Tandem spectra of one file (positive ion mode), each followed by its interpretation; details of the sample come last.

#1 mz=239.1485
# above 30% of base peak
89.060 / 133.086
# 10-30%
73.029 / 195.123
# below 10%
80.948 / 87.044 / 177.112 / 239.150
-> Likely pentaethylene glycol, OCCOCCOCCOCCOCCO (C10H22O6, [M+H]+). Class: Organooxygen compounds. Estimated probability 0.88. Observed at 5.5 min.
Ranked candidates for C10H22O6 [M+H]+: pentaethylene glycol, OCCOCCOCCOCCOCCO (88%); not listed (12%)
Annotated peaks: m/z 239.150 C10H23O6+ precursor; m/z 195.123 C8H19O5+ loss of C2H4O; m/z 177.112 C8H17O4+ loss of C2H6O2; m/z 133.086 C6H13O3+; m/z 89.060 C4H9O2+; m/z 87.044 C4H7O2+; m/z 73.029 C3H5O2+

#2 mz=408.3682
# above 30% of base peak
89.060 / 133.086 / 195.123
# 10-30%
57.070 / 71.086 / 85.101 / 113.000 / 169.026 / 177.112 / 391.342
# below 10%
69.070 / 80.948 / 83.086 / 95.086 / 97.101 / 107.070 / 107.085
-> [M+NH4]+ of C22H46O5; a weak lead is 2-[2-[2-(2-tetradecoxyethoxy)ethoxy]ethoxy]ethanol, CCCCCCCCCCCCCCOCCOCCOCCOCCO or something close to it. Estimated probability 0.68. Observed at 5.5 min.
Ranked candidates for C22H46O5 [M+NH4]+: 2-[2-[2-(2-tetradecoxyethoxy)ethoxy]ethoxy]ethanol, CCCCCCCCCCCCCCOCCOCCOCCOCCO (68%); not listed (32%)
Annotated peaks: m/z 391.342 C22H47O5+ loss of NH3; m/z 195.123 C8H19O5+; m/z 107.070 C4H11O3+; m/z 95.086 C7H11+; m/z 85.101 C6H13+; m/z 71.086 C5H11+; m/z 69.070 C5H9+; m/z 57.070 C4H9+

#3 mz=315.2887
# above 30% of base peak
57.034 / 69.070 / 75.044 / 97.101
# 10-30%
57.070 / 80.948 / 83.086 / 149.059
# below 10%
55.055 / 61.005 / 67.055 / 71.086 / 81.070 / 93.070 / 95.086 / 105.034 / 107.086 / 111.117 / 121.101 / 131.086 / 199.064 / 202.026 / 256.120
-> Likely the lipid MG O-16:1 (C19H38O3, [M+H]+). Estimated probability 0.73. Observed at 5.3 min.
Annotated peaks: m/z 111.117 C8H15+; m/z 107.086 C8H11+; m/z 97.101 C7H13+; m/z 95.086 C7H11+; m/z 93.070 C7H9+; m/z 83.086 C6H11+; m/z 81.070 C6H9+; m/z 75.044 C3H7O2+; m/z 71.086 C5H11+; m/z 69.070 C5H9+; m/z 57.070 C4H9+; m/z 57.034 C3H5O+; m/z 55.055 C4H7+

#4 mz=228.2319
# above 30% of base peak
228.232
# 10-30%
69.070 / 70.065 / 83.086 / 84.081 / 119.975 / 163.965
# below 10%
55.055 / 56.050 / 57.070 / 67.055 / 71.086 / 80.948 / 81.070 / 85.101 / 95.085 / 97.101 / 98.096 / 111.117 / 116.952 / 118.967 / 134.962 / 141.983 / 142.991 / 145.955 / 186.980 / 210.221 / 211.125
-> Likely formula C14H29NO ([M+H]+, ion C14H30NO+). Estimated probability 0.89. Observed at 5.4 min.
Annotated peaks: m/z 228.232 C14H30NO+ precursor; m/z 210.221 C14H28N+ loss of H2O; m/z 111.117 C8H15+; m/z 98.096 C6H12N+; m/z 97.101 C7H13+; m/z 95.085 C7H11+; m/z 85.101 C6H13+; m/z 84.081 C5H10N+; m/z 83.086 C6H11+; m/z 81.070 C6H9+; m/z 71.086 C5H11+; m/z 70.065 C4H8N+; m/z 69.070 C5H9+; m/z 67.055 C5H7+; m/z 57.070 C4H9+; m/z 56.050 C3H6N+; m/z 55.055 C4H7+

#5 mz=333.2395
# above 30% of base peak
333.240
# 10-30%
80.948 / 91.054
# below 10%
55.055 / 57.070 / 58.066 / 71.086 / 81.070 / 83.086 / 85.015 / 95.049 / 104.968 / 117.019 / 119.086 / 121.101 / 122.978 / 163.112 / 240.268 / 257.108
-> Best ion formula, uncertain: C19H34NaO3+. Estimated probability 0.51. Observed at 5.5 min.
Annotated peaks: m/z 333.240 C19H34NaO3+ precursor; m/z 163.112 C11H15O+; m/z 119.086 C9H11+; m/z 95.049 C6H7O+; m/z 91.054 C7H7+; m/z 83.086 C6H11+; m/z 81.070 C6H9+; m/z 71.086 C5H11+; m/z 57.070 C4H9+; m/z 55.055 C4H7+

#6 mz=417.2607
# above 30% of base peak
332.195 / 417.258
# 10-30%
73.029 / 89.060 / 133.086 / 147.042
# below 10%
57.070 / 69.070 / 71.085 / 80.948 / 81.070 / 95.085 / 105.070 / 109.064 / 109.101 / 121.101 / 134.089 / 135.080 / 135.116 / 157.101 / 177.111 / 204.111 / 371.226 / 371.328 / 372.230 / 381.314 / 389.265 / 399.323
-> Candidate ion formulas, none certain: C23H38NaO5+ 0.12. Small ions: 157.101 C12H13+, 109.101 C8H13+, 105.070 C8H9+, 95.085 C7H11+, 89.060 C4H9O2+, 81.070 C6H9+, 73.029 C3H5O2+, 71.085 C5H11+, 69.070 C5H9+, 57.070 C4H9+. Observed at 5.4 min.

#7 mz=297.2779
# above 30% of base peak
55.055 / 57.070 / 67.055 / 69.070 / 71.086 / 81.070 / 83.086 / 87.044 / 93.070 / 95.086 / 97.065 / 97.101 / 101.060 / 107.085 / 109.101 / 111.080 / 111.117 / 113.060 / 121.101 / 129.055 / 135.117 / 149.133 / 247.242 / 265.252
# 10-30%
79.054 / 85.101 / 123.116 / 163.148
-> Tentatively the lipid FA 18:1 methyl ester (C19H36O2, [M+H]+). Estimated probability 0.64. Observed at 5.4 min.
Annotated peaks: m/z 265.252 C18H33O+ loss of CH4O; m/z 247.242 C18H31+ loss of CH6O2; m/z 163.148 C12H19+; m/z 149.133 C11H17+; m/z 135.117 C10H15+; m/z 123.116 C9H15+; m/z 113.060 C6H9O2+; m/z 111.117 C8H15+; m/z 111.080 C7H11O+; m/z 109.101 C8H13+; m/z 107.085 C8H11+; m/z 101.060 C5H9O2+; m/z 97.101 C7H13+; m/z 97.065 C6H9O+; m/z 95.086 C7H11+; m/z 93.070 C7H9+; m/z 87.044 C4H7O2+; m/z 85.101 C6H13+; m/z 83.086 C6H11+; m/z 81.070 C6H9+; m/z 79.054 C6H7+; m/z 71.086 C5H11+; m/z 69.070 C5H9+; m/z 67.055 C5H7+; m/z 57.070 C4H9+; m/z 55.055 C4H7+

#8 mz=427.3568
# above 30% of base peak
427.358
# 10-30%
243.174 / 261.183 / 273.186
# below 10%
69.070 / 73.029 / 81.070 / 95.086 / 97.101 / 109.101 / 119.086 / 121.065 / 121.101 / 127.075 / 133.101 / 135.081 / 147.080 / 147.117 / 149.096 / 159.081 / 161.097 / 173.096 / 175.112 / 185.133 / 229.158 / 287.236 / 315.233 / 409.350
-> Likely formula C29H46O2 ([M+H]+, ion C29H47O2+). Estimated probability 0.75. Observed at 5.5 min.
Annotated peaks: m/z 427.358 C29H47O2+ precursor; m/z 315.233 C21H31O2+; m/z 287.236 C20H31O+; m/z 273.186 C18H25O2+; m/z 243.174 C17H23O+; m/z 229.158 C16H21O+; m/z 185.133 C14H17+; m/z 175.112 C12H15O+; m/z 173.096 C12H13O+; m/z 161.097 C11H13O+; m/z 159.081 C11H11O+; m/z 149.096 C10H13O+; m/z 147.117 C11H15+; m/z 147.080 C10H11O+; m/z 135.081 C9H11O+; m/z 133.101 C10H13+; m/z 127.075 C7H11O2+; m/z 121.065 C8H9O+; m/z 119.086 C9H11+; m/z 109.101 C8H13+; m/z 97.101 C7H13+; m/z 95.086 C7H11+; m/z 81.070 C6H9+; m/z 73.029 C3H5O2+; m/z 69.070 C5H9+

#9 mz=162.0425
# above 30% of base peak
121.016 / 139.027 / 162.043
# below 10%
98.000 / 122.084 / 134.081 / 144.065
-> Likely calcium adduct ion: CaC2H10N4O2+. Estimated probability 0.67. Observed at 5.5 min.

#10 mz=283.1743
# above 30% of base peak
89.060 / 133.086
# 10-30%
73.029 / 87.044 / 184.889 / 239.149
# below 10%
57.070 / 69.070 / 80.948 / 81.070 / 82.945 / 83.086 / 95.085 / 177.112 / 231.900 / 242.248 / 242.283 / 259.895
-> Likely Hexaethylene glycol, OCCOCCOCCOCCOCCOCCO (C12H26O7, [M+H]+). Estimated probability 0.86. Observed at 5.6 min.
Ranked candidates for C12H26O7 [M+H]+: Hexaethylene glycol, OCCOCCOCCOCCOCCOCCO (86%); not listed (14%)
Annotated peaks: m/z 239.149 C10H23O6+ loss of C2H4O; m/z 177.112 C8H17O4+; m/z 133.086 C6H13O3+; m/z 89.060 C4H9O2+; m/z 87.044 C4H7O2+; m/z 83.086 C6H11+; m/z 73.029 C3H5O2+; m/z 69.070 C5H9+; m/z 57.070 C4H9+

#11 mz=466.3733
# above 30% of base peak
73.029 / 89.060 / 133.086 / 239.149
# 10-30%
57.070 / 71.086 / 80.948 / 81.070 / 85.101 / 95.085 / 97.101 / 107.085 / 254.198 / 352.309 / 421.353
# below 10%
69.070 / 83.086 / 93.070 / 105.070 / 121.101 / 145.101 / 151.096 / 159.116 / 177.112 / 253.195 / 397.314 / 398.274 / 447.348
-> Likely formula C24H48O7 ([M+NH4]+, ion C24H52NO7+). This scan alone may not settle the call. Estimated probability 0.82. Observed at 5.6 min.
Ranked candidates for C24H48O7 [M+NH4]+: CCCCCCCCCCCCCOCCOCCOCCOCCOCC(=O)OC (45%); CCCCCCCCCCCCCOCCOCCOCCOCCOCCC(=O)O (14%); not listed (41%)
Annotated peaks: m/z 421.353 C23H49O6+ loss of CH3NO; m/z 253.195 C19H25+; m/z 239.149 C10H23O6+; m/z 159.116 C12H15+; m/z 151.096 C6H15O4+; m/z 145.101 C11H13+; m/z 107.085 C8H11+; m/z 105.070 C8H9+; m/z 97.101 C7H13+; m/z 95.085 C7H11+; m/z 93.070 C7H9+; m/z 85.101 C6H13+; m/z 83.086 C6H11+; m/z 81.070 C6H9+; m/z 73.029 C3H5O2+; m/z 71.086 C5H11+; m/z 69.070 C5H9+; m/z 57.070 C4H9+

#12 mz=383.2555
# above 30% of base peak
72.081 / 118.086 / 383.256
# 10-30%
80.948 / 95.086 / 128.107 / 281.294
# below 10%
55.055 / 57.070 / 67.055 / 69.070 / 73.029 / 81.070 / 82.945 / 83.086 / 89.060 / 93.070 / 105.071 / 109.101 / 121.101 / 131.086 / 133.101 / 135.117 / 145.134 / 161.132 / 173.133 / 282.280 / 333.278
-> Ion formula C23H36NaO3+; adduct and structure open. Another ion of the same compound would help confirm this. Much of the strong signal is not assigned to this ion. Observed at 5.5 min.

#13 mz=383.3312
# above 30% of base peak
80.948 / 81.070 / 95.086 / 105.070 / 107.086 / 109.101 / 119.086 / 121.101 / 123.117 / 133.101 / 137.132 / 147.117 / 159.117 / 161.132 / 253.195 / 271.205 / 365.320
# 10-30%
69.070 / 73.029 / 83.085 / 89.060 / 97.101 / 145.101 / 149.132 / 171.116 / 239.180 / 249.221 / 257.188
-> Neutral losses: H2O to 365.320. Small ions: 161.132 C12H17+, 159.117 C12H15+, 149.132 C11H17+, 147.117 C11H15+, 145.101 C11H13+, 137.132 C10H17+, 133.101 C10H13+, 123.117 C9H15+, 119.086 C9H11+, 109.101 C8H13+, 107.086 C8H11+, 105.070 C8H9+, 97.101 C7H13+, 95.086 C7H11+, 89.060 C4H9O2+, 83.085 C6H11+, 81.070 C6H9+, 73.029 C3H5O2+, 69.070 C5H9+. Observed at 5.5 min.

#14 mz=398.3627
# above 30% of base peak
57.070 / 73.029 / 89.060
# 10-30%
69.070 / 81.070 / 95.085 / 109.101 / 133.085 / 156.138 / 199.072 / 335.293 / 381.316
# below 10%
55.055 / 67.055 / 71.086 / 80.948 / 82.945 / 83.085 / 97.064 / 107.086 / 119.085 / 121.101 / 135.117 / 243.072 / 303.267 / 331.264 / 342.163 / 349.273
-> Likely formula C24H44O3 ([M+NH4]+, ion C24H48NO3+). Estimated probability 0.74. Observed at 5.5 min.
Annotated peaks: m/z 335.293 C22H39O2+ loss of C2H9NO; m/z 303.267 C21H35O+ loss of C3H13NO2; m/z 156.138 C9H18NO+; m/z 135.117 C10H15+; m/z 119.085 C9H11+; m/z 109.101 C8H13+; m/z 107.086 C8H11+; m/z 97.064 C6H9O+; m/z 95.085 C7H11+; m/z 83.085 C6H11+; m/z 81.070 C6H9+; m/z 73.029 C3H5O2+; m/z 71.086 C5H11+; m/z 69.070 C5H9+; m/z 67.055 C5H7+; m/z 57.070 C4H9+; m/z 55.055 C4H7+

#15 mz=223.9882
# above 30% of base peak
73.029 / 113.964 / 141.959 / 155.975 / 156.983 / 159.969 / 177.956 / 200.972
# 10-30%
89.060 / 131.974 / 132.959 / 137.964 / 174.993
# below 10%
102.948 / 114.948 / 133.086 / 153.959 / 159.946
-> Likely inorganic or metal-containing ion. Estimated probability 0.80. Observed at 5.5 min.

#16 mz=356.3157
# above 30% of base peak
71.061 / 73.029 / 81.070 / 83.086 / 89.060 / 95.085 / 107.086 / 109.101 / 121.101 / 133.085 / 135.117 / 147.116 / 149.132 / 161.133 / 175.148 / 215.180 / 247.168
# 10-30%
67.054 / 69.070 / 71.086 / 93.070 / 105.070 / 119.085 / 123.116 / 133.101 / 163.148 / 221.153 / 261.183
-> Likely formula C21H41NO3 ([M+H]+, ion C21H42NO3+). Class: Carboxylic acids and derivatives. This scan alone may not settle the call. Estimated probability 0.91. Observed at 5.4 min.
Annotated peaks: m/z 175.148 C13H19+; m/z 163.148 C12H19+; m/z 161.133 C12H17+; m/z 149.132 C11H17+; m/z 147.116 C11H15+; m/z 135.117 C10H15+; m/z 133.101 C10H13+; m/z 123.116 C9H15+; m/z 119.085 C9H11+; m/z 109.101 C8H13+; m/z 107.086 C8H11+; m/z 105.070 C8H9+; m/z 95.085 C7H11+; m/z 93.070 C7H9+; m/z 83.086 C6H11+; m/z 81.070 C6H9+; m/z 73.029 C3H5O2+; m/z 71.086 C5H11+; m/z 69.070 C5H9+; m/z 67.054 C5H7+

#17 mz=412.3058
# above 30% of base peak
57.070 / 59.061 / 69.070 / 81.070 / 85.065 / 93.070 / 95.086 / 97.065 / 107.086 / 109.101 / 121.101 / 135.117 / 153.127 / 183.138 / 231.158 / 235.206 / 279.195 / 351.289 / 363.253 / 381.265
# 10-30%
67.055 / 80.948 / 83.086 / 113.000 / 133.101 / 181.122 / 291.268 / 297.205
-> Best ion formula, uncertain: C23H42NO5+. Estimated probability 0.57. Observed at 5.4 min.
Annotated peaks: m/z 381.265 C22H37O5+ loss of CH5N; m/z 363.253 C22H35O4+ loss of CH7NO; m/z 351.289 C22H39O3+ loss of CH3NO2; m/z 297.205 C17H29O4+; m/z 291.268 C20H35O+; m/z 279.195 C17H27O3+; m/z 235.206 C16H27O+; m/z 231.158 C12H23O4+; m/z 183.138 C11H19O2+; m/z 181.122 C11H17O2+; m/z 153.127 C10H17O+; m/z 135.117 C10H15+; m/z 133.101 C10H13+; m/z 109.101 C8H13+; m/z 107.086 C8H11+; m/z 97.065 C6H9O+; m/z 95.086 C7H11+; m/z 93.070 C7H9+; m/z 85.065 C5H9O+; m/z 83.086 C6H11+; m/z 81.070 C6H9+; m/z 69.070 C5H9+; m/z 67.055 C5H7+; m/z 57.070 C4H9+

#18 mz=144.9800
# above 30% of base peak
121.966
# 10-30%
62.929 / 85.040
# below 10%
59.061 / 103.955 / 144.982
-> Likely inorganic or metal-containing ion. This scan alone may not settle the call. Estimated probability 0.65. Observed at 5.4 min.

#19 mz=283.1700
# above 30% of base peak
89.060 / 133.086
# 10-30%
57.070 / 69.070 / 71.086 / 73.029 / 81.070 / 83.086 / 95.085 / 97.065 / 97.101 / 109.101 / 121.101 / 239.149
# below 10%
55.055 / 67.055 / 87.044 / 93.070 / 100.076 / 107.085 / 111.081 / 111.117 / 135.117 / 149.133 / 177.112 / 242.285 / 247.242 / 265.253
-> Best ion formula, uncertain: C19H23O2+. Possibly formed in the source. Estimated probability 0.71. Observed at 5.3 min.
Annotated peaks: m/z 149.133 C11H17+; m/z 135.117 C10H15+; m/z 111.117 C8H15+; m/z 111.081 C7H11O+; m/z 109.101 C8H13+; m/z 107.085 C8H11+; m/z 97.101 C7H13+; m/z 97.065 C6H9O+; m/z 95.085 C7H11+; m/z 93.070 C7H9+; m/z 87.044 C4H7O2+; m/z 83.086 C6H11+; m/z 81.070 C6H9+; m/z 73.029 C3H5O2+; m/z 71.086 C5H11+; m/z 69.070 C5H9+; m/z 67.055 C5H7+; m/z 57.070 C4H9+; m/z 55.055 C4H7+

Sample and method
Source given for the study: environmental samples
Mass spectrometer: Q Exactive
Preparation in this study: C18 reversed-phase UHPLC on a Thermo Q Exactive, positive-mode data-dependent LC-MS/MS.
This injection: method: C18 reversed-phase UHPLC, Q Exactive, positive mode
Dataset: EMP 500 Metabolomics
